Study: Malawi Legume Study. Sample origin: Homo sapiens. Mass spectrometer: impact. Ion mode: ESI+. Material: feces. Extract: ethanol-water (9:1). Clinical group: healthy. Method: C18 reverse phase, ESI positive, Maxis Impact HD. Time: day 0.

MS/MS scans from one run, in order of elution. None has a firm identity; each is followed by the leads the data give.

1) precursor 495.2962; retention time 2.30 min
84.083 42
98.063 32
112.114 27
132.007 23
136.068 18
141.070 19 C11H9+
155.118 23 C8H15N2O+
178.060 18 C8H8N3O2+
197.126 21
210.120 21
218.932 18
225.090 89 C15H13O2+
251.058 21
253.088 50
254.086 18
260.093 23 C14H14NO4+
333.026 23
349.944 20
365.243 21
371.193 28 C21H27N2O4+
393.317 21
411.715 26
421.211 35 C25H29N2O4+ (C3H10N2 lost)
422.201 23 C24H28N3O4+ (C4H11N lost)
429.270 19 C25H37N2O4+ (C3H2N2 lost)
452.229 20
454.015 21
454.284 22
463.157 30
466.271 120 C27H36N3O4+ (CH3N lost)
467.271 67
469.177 24
477.124 37
478.278 21
493.279 75
495.295 999 C28H39N4O4+ (precursor)
Which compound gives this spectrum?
C28H39N4O4+; most likely C28H38N4O4 as [M+H]+. No structure assigned. A better scan would help confirm this. Confidence 0.92.

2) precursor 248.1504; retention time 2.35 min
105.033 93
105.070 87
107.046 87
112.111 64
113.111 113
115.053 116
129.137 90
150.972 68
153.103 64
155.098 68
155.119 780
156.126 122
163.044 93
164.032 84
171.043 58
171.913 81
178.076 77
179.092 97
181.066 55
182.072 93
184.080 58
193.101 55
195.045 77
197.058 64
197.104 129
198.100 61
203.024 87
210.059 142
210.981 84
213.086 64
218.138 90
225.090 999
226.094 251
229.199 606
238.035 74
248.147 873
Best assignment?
Tentative composition C11H22NO5+. A better scan would help confirm this. Much of the strong signal is not assigned to this ion.

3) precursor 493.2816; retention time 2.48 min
87.055 105 C3H7N2O+
91.042 96
129.136 73
131.007 89 C3H3N2O4+
144.997 115
155.117 76 C8H15N2O+
157.015 82
176.096 99
197.052 79
208.943 119
210.078 125
219.080 158 C16H11O+
229.193 89
233.057 79
251.071 277 C16H11O3+
265.088 415
270.081 79
278.125 82
286.101 66
308.124 92 C19H18NO3+
337.189 66
355.222 73 C23H31O3+
365.137 69
366.069 89
393.197 86 C27H25N2O+
395.245 76 C23H31N4O2+ (C5H6O2 lost)
397.137 69
411.178 99
417.479 96
430.143 66
455.208 79
464.255 86 C27H34N3O4+ (CH3N lost)
479.240 69
483.784 99
486.488 76
493.282 999 C28H37N4O4+ (precursor)
Annotation?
Tentatively O=C1C2c3cc(ccc3OC2c2ccc(O)cc2)C2CC(O)=NCCCN1CCCCNCCCN2 or a related isomer (C28H36N4O4, [M+H]+). A better scan would help confirm this. Confidence 0.51.
Chance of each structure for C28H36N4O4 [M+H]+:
  O=C1C2c3cc(ccc3OC2c2ccc(O)cc2)C2CC(O)=NCCCN1CCCCNCCCN2 0.34
  O=C1CC2NCCCNCCCCN(CCCN1)C(=O)C1c3c(cccc32)OC1c1ccc(O)cc1 0.10
  O=C1CC2NCCCNCCCCN(CCCN1)C(=O)C=Cc1ccc(O)c(c1)Oc1ccc2cc1 0.05
  none of these 0.51

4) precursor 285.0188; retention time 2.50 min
92.049 325 C6H6N+
108.045 176 C6H6NO+
130.015 47 C4H5ClN3+
131.017 61 C5H7O2S+
141.076 72
146.177 50
155.974 59
156.010 999 C6H6NO2S+
157.012 154
158.008 56
197.972 61
204.891 54
208.005 41
212.089 56
213.062 66
217.005 66
221.129 52
230.929 47
232.077 95
240.905 52
263.008 142
265.111 45
268.126 75
278.078 59
285.022 558 C10H10ClN4O2S+ (precursor)
Best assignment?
[M+H]+ of C10H9ClN4O2S; best candidate, uncertain: Sulfaclozine, Nc1ccc(S(=O)(=O)Nc2cncc(Cl)n2)cc1. Likely class: Benzene and substituted derivatives. A better scan would help confirm this. Confidence 0.52.
Chance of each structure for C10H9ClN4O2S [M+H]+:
  Sulfaclozine, Nc1ccc(S(=O)(=O)Nc2cncc(Cl)n2)cc1 0.52
  Sulfachloropyridazine, Nc1ccc(S(=O)(=O)Nc2ccc(Cl)nn2)cc1 0.32
  sulfachlorpyrazine, Nc1ccc(S(=O)(=O)Nc2cnc(Cl)cn2)cc1 0.03
  none of these 0.13

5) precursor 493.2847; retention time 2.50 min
112.115 48
120.990 46
159.086 55 C5H11N4O2+
169.135 40 C9H17N2O+
182.059 42 C12H8NO+
182.082 46 C9H12NO3+
186.088 64
195.078 48
218.893 44
229.195 42 C17H25+
234.955 40
237.087 90 C11H13N2O4+
249.105 42
251.068 73 C16H11O3+
253.079 40
264.972 61
265.085 320 C17H13O3+
266.091 51
267.060 46
311.011 40
349.155 42
355.220 57 C25H27N2+
367.753 61
368.162 44
378.204 51 C24H28NO3+
418.673 42
436.116 42
450.246 62
460.485 108
461.160 44
463.146 40
463.721 42
465.272 51
475.547 46
477.261 44
493.278 999 C28H37N4O4+ (precursor)
Identity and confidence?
C28H37N4O4+; most likely C28H36N4O4 as [M+H]+. No structure assigned. A better scan would help confirm this. Confidence 0.75.
Chance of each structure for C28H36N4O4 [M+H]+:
  O=C1C2c3cc(ccc3OC2c2ccc(O)cc2)C2CC(O)=NCCCN1CCCCNCCCN2 0.27
  O=C1CC2NCCCCNCCCN(CCCN1)C(=O)C1c3cc2ccc3OC1c1ccc(O)cc1 0.06
  O=C1CC2NCCCNCCCCN(CCCN1)C(=O)C=Cc1ccc(O)c(c1)Oc1ccc2cc1 0.06
  O=C1CC2NCCCNCCCCN(CCCN1)C(=O)C1c3c(cccc32)OC1c1ccc(O)cc1 0.05
  none of these 0.56

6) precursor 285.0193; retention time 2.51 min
92.050 88 C6H6N+
108.044 174 C6H6NO+
109.049 24
110.011 20
110.063 37
113.107 32
120.059 49
124.046 28
156.011 999 C6H6NO2S+
156.053 25
157.012 78
158.006 102
180.084 23
191.958 22
203.116 24
206.034 23
216.128 25
220.096 25
220.862 21
225.061 31
231.169 26
246.973 22
247.125 28
248.251 27
263.097 32
267.101 25
267.124 24
283.025 26
285.018 578 C10H10ClN4O2S+ (precursor)
Which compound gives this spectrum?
[M+H]+ of C10H9ClN4O2S; best candidate, uncertain: Sulfachloropyridazine, Nc1ccc(S(=O)(=O)Nc2ccc(Cl)nn2)cc1. Likely class: Benzene and substituted derivatives. A better scan would help confirm this. Confidence 0.52.
Chance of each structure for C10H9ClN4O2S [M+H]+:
  Sulfachloropyridazine, Nc1ccc(S(=O)(=O)Nc2ccc(Cl)nn2)cc1 0.52
  Sulfaclozine, Nc1ccc(S(=O)(=O)Nc2cncc(Cl)n2)cc1 0.34
  sulfachlorpyrazine, Nc1ccc(S(=O)(=O)Nc2cnc(Cl)cn2)cc1 0.03
  none of these 0.11

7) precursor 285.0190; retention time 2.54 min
92.049 74 C6H6N+ (piece *c1ccc(N)cc1)
93.055 28
108.044 84 C6H6NO+
109.051 32
110.060 28
130.019 35
156.009 999
157.012 110
158.016 25
233.071 42
234.041 30
262.015 25
268.796 27
280.049 28
285.016 420
What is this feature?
[M+H]+ of C10H9ClN4O2S, probably Sulfachloropyridazine, Nc1ccc(S(=O)(=O)Nc2ccc(Cl)nn2)cc1. Likely class: Benzene and substituted derivatives. Confidence 0.88.
Chance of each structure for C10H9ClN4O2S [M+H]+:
  Sulfachloropyridazine, Nc1ccc(S(=O)(=O)Nc2ccc(Cl)nn2)cc1 0.88
  Sulfaclozine, Nc1ccc(S(=O)(=O)Nc2cncc(Cl)n2)cc1 0.04
  none of these 0.08

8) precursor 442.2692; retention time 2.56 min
106.046 18
119.045 9
147.044 47 C9H7O2+
149.058 12
168.927 9
176.998 8
191.044 12
205.132 126 C12H17N2O+
205.767 10
206.115 377
207.118 36
208.123 12
220.132 25 C13H18NO2+
223.143 57 C12H19N2O2+
256.142 12
261.109 9
262.003 8
276.205 98 C16H26N3O+
277.187 63
278.188 11
282.059 9
294.215 82 C16H28N3O2+
295.221 19
348.915 10
349.311 9
359.314 9
371.196 14
391.108 11
394.921 8
403.783 12
425.241 50 C25H33N2O4+ (NH3 lost)
426.259 15
427.252 11
440.156 11
440.254 140
442.268 999 C25H36N3O4+ (precursor)
Annotation?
C25H36N3O4+; most likely C25H35N3O4 as [M+H]+. No structure assigned. Likely class: Phenols. Confidence 0.84.
Chance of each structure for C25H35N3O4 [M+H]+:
  NCCCCN(CCCNC(=O)CCc1ccc(O)cc1)C(=O)CCc1ccc(O)cc1 (in silico) 0.11
  O=C(CCc1ccc(O)cc1)NCCCCNCCCNC(=O)CCc1ccc(O)cc1 (in silico) 0.05
  none of these 0.84

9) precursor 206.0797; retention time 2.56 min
90.045 78
117.058 66
118.065 498 C8H8N+ (piece *c1c[nH]c2ccccc12)
119.062 55
130.064 532 C9H8N+ indolylmethyl (quinolinium)
131.072 52
131.174 45
132.077 109
142.067 140 C10H8N+ (CH2O2 + H2O lost)
143.061 38
144.102 71
144.971 55
146.026 45
146.059 209 C9H8NO+ (C2H4O2 lost)
158.007 62
160.075 377 C10H10NO+ (CH2O2 lost)
161.075 57
166.096 62
170.059 130 C11H8NO+ (2 H2O lost)
178.049 88 C9H8NO3+ (C2H4 lost)
179.076 59
181.966 71
188.067 558
206.080 999 C11H12NO3+ (precursor)
Best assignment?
[M+H]+ of C11H11NO3, probably Indolelactic acid, O=C(O)C(O)Cc1c[nH]c2ccccc12. Likely class: Indoles and derivatives. Confidence 0.86.
Chance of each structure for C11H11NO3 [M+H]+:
  Indolelactic acid, O=C(O)C(O)Cc1c[nH]c2ccccc12 0.86
  none of these 0.14

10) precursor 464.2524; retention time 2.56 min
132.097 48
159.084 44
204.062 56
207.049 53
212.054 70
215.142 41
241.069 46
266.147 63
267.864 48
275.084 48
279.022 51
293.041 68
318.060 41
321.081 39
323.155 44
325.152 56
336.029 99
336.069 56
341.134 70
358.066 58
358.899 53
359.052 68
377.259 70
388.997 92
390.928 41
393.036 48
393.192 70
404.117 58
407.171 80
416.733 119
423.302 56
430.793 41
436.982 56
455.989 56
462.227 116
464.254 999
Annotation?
Ion formula C25H35N3NaO4+; adduct and structure open. Another ion of the same compound would help confirm this.

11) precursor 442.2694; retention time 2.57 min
107.050 12 C7H7O+
149.058 16
205.131 59 C12H17N2O+
206.115 286
207.118 42
208.125 7
220.130 21 C8H18N3O4+
221.106 6
223.145 12
276.205 58 C16H26N3O+
277.191 47 C16H25N2O2+
278.190 19 C20H24N+
294.165 7
294.219 54
295.216 7
371.195 7
425.239 41 C25H33N2O4+ (NH3 lost)
426.246 12
440.252 37
442.270 999 C25H36N3O4+ (precursor)
What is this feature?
C25H36N3O4+; most likely C25H35N3O4 as [M+H]+. No structure assigned. Confidence 0.88.
Chance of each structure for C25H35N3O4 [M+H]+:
  NCCCCN(CCCNC(=O)CCc1ccc(O)cc1)C(=O)CCc1ccc(O)cc1 (in silico) 0.11
  O=C(CCc1ccc(O)cc1)NCCCCNCCCNC(=O)CCc1ccc(O)cc1 (in silico) 0.05
  none of these 0.84

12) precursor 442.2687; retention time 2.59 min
107.048 8
129.140 8
144.977 6
148.042 6
149.060 24 C9H9O2+
175.797 9
205.132 43 C12H17N2O+
206.041 9
206.074 7
206.117 273 C12H16NO2+
207.120 33
208.124 9
220.130 6
223.102 6
223.149 20 C17H19+
276.205 31 C16H26N3O+
277.192 48
278.194 11
279.329 7
290.142 7
294.177 7
294.217 57 C16H28N3O2+
295.217 9
297.107 7
377.004 6
393.124 6
424.256 13 C25H34N3O3+ (H2O lost)
425.241 36 C25H33N2O4+ (NH3 lost)
426.245 15
440.212 6
440.250 20
442.269 999 C25H36N3O4+ (precursor)
What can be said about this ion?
C25H36N3O4+; most likely C25H35N3O4 as [M+H]+. No structure assigned. Confidence 0.86.
Chance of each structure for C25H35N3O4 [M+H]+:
  NCCCCN(CCCNC(=O)CCc1ccc(O)cc1)C(=O)CCc1ccc(O)cc1 (in silico) 0.11
  O=C(CCc1ccc(O)cc1)NCCCCNCCCNC(=O)CCc1ccc(O)cc1 (in silico) 0.05
  none of these 0.84

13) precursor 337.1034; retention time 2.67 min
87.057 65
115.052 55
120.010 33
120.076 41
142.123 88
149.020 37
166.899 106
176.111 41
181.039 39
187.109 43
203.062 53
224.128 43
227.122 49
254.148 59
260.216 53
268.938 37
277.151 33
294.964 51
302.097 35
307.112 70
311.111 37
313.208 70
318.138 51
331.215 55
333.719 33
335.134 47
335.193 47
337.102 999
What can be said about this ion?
Ion formula C18H18NaO5+; adduct and structure open. Another ion of the same compound would help confirm this.

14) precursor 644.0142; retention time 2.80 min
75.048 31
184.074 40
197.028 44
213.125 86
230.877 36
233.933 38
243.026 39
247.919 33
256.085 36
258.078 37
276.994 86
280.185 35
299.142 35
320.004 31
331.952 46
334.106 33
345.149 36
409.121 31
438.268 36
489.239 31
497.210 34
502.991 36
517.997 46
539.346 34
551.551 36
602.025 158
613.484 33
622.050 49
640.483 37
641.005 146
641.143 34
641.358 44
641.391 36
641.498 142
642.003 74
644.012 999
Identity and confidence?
Precursor loses C2H8NO4P to 502.991.

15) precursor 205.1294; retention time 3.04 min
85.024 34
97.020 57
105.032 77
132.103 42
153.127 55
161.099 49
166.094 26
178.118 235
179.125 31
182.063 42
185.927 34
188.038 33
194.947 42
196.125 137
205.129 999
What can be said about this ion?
Ion formula C10H18N2NaO+; adduct and structure open. A better scan would help confirm this.

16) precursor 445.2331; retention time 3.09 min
120.079 59
131.053 82
133.033 59
137.060 353 C8H9O2+
150.018 56 C7H4NO3+
179.074 87
210.963 59
231.118 54 C18H15+
250.115 205
250.143 312 C14H20NO3+
267.167 453
268.171 174
269.104 69
271.060 59 C15H11O5+
273.089 69 C14H13N2O4+
287.145 72 C21H19O+
296.852 61
299.133 82
310.334 59
311.965 72
326.008 79
343.036 90
350.874 56
350.900 59
353.650 64
370.121 56
372.006 141
385.171 67 C21H25N2O5+ (C3H8O lost)
390.062 77
392.124 61
402.267 79
407.087 72
426.662 61
429.391 95
443.158 77
445.230 999 C24H33N2O6+ (precursor)
Annotation?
C24H33N2O6+; most likely C24H32N2O6 as [M+H]+. No structure assigned. Likely class: Phenols. A better scan would help confirm this. Confidence 0.92.
Chance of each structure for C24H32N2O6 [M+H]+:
  JBIR-94, COc1cc(CCC(=O)NCCCCNC(=O)CCc2ccc(O)c(OC)c2)ccc1O 0.48
  none of these 0.52
